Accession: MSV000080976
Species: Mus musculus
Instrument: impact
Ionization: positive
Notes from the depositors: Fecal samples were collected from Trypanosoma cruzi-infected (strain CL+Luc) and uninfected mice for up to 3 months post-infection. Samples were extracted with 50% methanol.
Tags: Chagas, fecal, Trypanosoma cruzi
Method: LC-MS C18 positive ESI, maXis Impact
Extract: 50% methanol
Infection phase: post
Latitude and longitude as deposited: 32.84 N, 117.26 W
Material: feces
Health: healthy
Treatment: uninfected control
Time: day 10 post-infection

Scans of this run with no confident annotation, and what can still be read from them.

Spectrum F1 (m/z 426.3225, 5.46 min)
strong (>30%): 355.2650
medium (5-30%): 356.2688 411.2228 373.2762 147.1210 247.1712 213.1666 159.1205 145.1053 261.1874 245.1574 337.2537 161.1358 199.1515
[M+NH4]+ of C24H40O5; probably cholic acid, CC(CCC(=O)O)C1CCC2C3C(O)CC4CC(O)CCC4(C)C3CC(O)C12C or a near isomer. Class: Steroids and steroid derivatives. A better scan would help confirm this.
Candidates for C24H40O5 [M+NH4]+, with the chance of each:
- cholic acid, CC(CCC(=O)O)C1CCC2C3C(O)CC4CC(O)CCC4(C)C3CC(O)C12C, p=10%
- 1,3,12-Trihydroxycholan-24-oic acid, CC(CCC(=O)O)C1CCC2C3CCC4CC(O)CC(O)C4(C)C3CC(O)C12C, p=5%
- CC(CCC(=O)O)C1CC(O)C2C3CCC4CC(O)CCC4(C)C3C(O)CC12C, p=3%
- not listed, p=82%
Peaks:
- 161.1358 C12H17+
- 199.1515 C15H19+
- 213.1666 C16H21+
- 337.2537 C24H33O+ (H11NO4 lost)
- 355.2650 C24H35O2+ (H9NO3 lost)
- 373.2762 C24H37O3+ (2 H2O + NH3 lost)

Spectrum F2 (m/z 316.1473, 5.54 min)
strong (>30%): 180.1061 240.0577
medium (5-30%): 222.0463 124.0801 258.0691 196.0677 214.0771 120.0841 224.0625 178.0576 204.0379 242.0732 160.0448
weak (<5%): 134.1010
Reads as calcium adduct ion (CaC13H26NO5+).

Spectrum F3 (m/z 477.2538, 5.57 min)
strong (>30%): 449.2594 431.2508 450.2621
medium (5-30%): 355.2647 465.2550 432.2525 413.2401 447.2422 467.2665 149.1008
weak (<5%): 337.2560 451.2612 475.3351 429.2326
Mass differences fit CO to 449.2594, CH2O2 to 431.2508, CH2O2 + H2O to 413.2401.

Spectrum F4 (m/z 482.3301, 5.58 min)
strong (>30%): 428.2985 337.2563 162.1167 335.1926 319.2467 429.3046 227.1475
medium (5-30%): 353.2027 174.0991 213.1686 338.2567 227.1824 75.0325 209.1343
[M+H]+ of C27H47NO4S; best candidate, uncertain: CSCCNC(=O)CCC(C)C1CCC2C3C(O)CC4CC(O)CCC4(C)C3CC(O)C12C. Class: Steroids and steroid derivatives.
Candidates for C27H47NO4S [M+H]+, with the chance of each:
- CSCCNC(=O)CCC(C)C1CCC2C3C(O)CC4CC(O)CCC4(C)C3CC(O)C12C, p=50%
- CSCCNC(=O)CCC(C)C1CCC2C3C(O)C(O)C4CC(O)CCC4(C)C3CCC12C, p=9%
- not listed, p=41%
Peaks:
- 209.1343 C16H17+
- 213.1686 C13H25S+
- 227.1824 C17H23+
- 338.2567 C20H36NOS+

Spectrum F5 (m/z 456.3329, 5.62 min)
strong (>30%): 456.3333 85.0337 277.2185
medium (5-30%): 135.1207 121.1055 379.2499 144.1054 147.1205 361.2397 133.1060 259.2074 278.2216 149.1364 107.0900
Tentative composition C25H46NO6+. A better scan would help confirm this.

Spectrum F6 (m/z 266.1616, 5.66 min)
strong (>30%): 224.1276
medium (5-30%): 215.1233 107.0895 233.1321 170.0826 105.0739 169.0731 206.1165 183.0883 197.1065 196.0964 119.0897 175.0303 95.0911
No confident match or formula.

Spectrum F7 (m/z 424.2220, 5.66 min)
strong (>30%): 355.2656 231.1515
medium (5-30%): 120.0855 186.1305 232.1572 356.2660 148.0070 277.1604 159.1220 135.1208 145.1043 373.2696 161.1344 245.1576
Tentative composition C24H30N3O4+. A better scan would help confirm this. Some main peaks are unassigned, so the spectrum may be mixed.

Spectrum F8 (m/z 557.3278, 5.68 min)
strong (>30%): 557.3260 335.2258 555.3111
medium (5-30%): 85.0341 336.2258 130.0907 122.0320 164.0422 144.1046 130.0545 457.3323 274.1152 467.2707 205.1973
Unassigned.
